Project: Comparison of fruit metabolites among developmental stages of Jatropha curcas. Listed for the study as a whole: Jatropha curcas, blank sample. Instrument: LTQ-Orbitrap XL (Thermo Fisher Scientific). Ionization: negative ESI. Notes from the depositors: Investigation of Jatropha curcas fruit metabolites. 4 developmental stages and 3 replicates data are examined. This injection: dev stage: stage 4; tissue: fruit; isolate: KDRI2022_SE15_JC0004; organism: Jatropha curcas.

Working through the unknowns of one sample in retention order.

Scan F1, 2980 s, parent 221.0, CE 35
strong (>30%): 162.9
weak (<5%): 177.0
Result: Best ion formula, uncertain: C8H5Cl2O3-. What was isolated is the M+2 isotope of that ion.

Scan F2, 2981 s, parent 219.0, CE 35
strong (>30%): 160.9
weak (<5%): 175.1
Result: Ion formula C8H5Cl2O3-; adduct and structure open. A better scan would help confirm this.

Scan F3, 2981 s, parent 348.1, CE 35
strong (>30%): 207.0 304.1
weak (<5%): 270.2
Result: Best ion formula, uncertain: C16H18N3O4S-. A better scan would help confirm this.

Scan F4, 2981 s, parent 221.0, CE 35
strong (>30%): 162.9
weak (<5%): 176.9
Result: Ion formula C8H5Cl2O3-; adduct and structure open. What was isolated is the M+2 isotope of that ion.

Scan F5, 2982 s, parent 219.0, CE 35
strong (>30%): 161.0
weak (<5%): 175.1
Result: Best ion formula, uncertain: C8H5Cl2O3-. A better scan would help confirm this.

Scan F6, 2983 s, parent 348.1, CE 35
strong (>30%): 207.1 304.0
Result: Tentatively Ampicillin, CC1(C)SC2C(NC(=O)C(N)c3ccccc3)C(=O)N2C1C(=O)O or a related isomer (C16H19N3O4S, [M-H]-). A better scan would help confirm this. (p = 0.56).
Ranked candidates for C16H19N3O4S [M-H]-: Ampicillin, CC1(C)SC2C(NC(=O)C(N)c3ccccc3)C(=O)N2C1C(=O)O 56%; CC1(C)SC2CN(NC(=O)Cc3ccccc3)C(=O)N2C1C(=O)O 6%; Penicillin T, CC1(C)SC2C(NC(=O)Cc3ccc(N)cc3)C(=O)N2C1C(=O)O 6%; cephradine, CC1=C(C(=O)O)N2C(=O)C(NC(=O)C(N)C3=CCC=CC3)C2SC1 4%; other 28%

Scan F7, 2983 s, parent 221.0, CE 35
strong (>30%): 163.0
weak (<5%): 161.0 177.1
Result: Best ion formula, uncertain: C8H5Cl2O3-. What was isolated is the M+2 isotope of that ion.

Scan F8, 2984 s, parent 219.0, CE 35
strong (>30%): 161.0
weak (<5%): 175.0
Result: Best ion formula, uncertain: C8H5Cl2O3-.
